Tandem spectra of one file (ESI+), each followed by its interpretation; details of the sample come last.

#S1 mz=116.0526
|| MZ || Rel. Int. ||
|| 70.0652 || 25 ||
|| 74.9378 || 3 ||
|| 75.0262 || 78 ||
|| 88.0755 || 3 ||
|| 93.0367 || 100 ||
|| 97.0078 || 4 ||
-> Probably not a sample metabolite as such: aluminium adduct ion, AlC3H9N2O+. Confidence 0.74.

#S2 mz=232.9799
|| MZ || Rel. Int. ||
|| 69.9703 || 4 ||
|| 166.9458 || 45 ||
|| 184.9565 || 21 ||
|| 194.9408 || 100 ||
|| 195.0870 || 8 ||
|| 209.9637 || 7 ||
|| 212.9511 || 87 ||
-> Likely inorganic or metal-containing ion. Confidence 0.80.

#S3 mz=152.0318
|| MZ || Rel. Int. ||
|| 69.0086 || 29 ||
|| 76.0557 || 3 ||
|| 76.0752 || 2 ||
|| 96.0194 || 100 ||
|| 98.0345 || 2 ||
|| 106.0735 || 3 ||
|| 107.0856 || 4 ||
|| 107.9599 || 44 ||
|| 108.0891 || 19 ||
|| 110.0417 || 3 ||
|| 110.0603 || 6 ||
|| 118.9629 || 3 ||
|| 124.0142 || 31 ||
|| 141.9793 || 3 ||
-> Fragments with one fitting formula: 96.0194 C3H2N3O+.

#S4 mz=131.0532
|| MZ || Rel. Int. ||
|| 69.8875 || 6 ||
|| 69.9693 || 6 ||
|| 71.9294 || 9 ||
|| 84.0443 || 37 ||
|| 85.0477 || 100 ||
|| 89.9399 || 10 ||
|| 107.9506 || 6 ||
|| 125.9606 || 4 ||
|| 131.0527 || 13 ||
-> Losses from the precursor: CH2O2 to 85.0477.

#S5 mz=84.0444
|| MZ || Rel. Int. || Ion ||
|| 56.0497 || 40 || C3H6N+ (CO lost) ||
|| 70.0059 || 4 ||  ||
|| 77.9643 || 1 ||  ||
|| 84.0443 || 100 || C4H6NO+ precursor ||
-> C4H6NO+; most likely C4H5NO as [M+H]+. No structure assigned. Confidence 0.90.
Structure candidates for C4H5NO [M+H]+, most likely first: 3-methylideneazetidin-2-one, C=C1CNC1=O (0.07) | 3-ethenylaziridin-2-one, C=CC1NC1=O (0.04) | allyl isocyanate, C=CCN=C=O (0.04) | not listed (0.85)

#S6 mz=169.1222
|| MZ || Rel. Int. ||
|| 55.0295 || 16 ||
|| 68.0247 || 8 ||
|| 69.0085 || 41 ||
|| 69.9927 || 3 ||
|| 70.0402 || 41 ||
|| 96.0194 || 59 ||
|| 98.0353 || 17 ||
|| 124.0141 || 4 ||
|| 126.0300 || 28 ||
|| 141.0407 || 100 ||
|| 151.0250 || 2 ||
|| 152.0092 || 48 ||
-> Unknown.

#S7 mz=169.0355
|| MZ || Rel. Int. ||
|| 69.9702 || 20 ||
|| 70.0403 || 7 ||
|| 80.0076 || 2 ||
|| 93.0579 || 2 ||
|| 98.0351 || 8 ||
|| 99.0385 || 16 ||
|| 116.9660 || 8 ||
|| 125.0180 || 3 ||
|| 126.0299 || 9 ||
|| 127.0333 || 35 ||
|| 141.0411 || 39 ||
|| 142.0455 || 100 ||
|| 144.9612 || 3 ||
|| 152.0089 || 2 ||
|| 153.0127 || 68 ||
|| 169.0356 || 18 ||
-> The ion is C5H5N4O3+. Much of the strong signal is not assigned to this ion.

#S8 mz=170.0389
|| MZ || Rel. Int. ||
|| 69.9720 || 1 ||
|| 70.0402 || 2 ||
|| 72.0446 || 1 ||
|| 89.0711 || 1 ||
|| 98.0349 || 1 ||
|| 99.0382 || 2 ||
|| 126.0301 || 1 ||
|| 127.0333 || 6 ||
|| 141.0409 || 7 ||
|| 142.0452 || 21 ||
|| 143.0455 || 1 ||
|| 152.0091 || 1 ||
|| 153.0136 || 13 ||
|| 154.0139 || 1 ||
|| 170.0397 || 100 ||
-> Losses from the precursor: NH3 to 153.0136, CO to 142.0452, HNCO to 127.0333. Fragments with one fitting formula: 98.0349 C3H4N3O+, 70.0402 C2H4N3+.

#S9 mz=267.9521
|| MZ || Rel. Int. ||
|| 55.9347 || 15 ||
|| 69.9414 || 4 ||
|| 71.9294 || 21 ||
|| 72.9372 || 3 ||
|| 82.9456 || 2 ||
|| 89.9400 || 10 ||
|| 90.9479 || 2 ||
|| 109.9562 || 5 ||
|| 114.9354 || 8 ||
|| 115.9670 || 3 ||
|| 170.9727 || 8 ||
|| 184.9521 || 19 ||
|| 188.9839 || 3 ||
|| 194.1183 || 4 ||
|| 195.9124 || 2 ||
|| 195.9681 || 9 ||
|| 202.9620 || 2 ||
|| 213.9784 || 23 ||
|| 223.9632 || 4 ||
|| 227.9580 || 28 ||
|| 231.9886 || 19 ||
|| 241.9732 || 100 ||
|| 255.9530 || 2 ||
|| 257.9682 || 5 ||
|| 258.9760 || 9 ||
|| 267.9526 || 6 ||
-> Likely inorganic or metal-containing ion. Confidence 0.80.

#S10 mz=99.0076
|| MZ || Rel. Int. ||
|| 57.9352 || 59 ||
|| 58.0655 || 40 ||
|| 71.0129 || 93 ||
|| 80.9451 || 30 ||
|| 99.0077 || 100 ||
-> Tentative composition C4H3O3+.

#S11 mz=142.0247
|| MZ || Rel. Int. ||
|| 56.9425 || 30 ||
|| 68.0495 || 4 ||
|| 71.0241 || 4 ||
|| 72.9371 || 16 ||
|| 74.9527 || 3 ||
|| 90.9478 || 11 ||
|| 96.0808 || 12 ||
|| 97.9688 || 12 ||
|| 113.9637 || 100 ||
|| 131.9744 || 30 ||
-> Likely inorganic or metal-containing ion. Confidence 0.80.

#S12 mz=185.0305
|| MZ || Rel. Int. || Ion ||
|| 71.0242 || 45 || C2H3N2O+ ||
|| 99.0187 || 5 || C3H3N2O2+ (C2H2N2O2 lost) ||
|| 113.9636 || 12 ||  ||
|| 114.0298 || 28 || C3H4N3O2+ (C2HNO2 lost) ||
|| 116.9719 || 17 ||  ||
|| 117.9800 || 49 ||  ||
|| 142.0250 || 100 || C4H4N3O3+ (HNCO lost) ||
|| 161.9440 || 3 ||  ||
|| 161.9692 || 4 ||  ||
|| 185.0297 || 8 || C5H5N4O4+ precursor ||
-> C5H5N4O4+; most likely C5H4N4O4 as [M+H]+. No structure assigned. Confidence 0.85.
Structure candidates for C5H4N4O4 [M+H]+, most likely first: 1,3,6,8-Tetraazaspiro[4.4]nonane-2,4,7,9-tetrone, O=C1NC(=O)C2(N1)NC(=O)NC2=O (0.18) | 5-Hydroxyisourate, O=C1N=C(O)C2(O)NC(O)=NC2=N1 (0.06) | 4-hydroxy-3,9-dihydropurine-2,6,8-trione, O=C1N=C2C(=O)NC(=O)NC2(O)N1 (0.03) | O=C1NC(=O)N2C(=O)NC(=O)C2N1 (in silico) (0.03) | not listed (0.70)

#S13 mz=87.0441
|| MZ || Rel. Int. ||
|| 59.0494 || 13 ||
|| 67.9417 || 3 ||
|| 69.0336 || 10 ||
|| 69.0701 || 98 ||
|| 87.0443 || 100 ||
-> Tentative composition C4H7O2+. The call may need more than this one scan.

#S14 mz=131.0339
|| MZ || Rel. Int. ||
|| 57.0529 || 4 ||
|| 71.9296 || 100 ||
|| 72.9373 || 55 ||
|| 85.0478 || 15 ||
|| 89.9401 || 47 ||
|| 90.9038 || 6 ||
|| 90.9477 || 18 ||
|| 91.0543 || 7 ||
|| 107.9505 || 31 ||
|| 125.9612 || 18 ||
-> Tentative composition C5H7O4+. Much of the strong signal is not assigned to this ion.

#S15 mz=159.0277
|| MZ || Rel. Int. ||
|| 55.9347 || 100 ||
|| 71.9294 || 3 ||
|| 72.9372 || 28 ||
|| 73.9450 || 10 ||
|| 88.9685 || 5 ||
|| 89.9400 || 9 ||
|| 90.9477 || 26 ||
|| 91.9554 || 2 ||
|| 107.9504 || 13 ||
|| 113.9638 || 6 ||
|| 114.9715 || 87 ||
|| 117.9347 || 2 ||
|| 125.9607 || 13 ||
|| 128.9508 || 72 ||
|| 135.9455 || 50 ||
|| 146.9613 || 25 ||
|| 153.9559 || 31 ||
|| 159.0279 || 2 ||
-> Likely inorganic or metal-containing ion. Confidence 0.80.
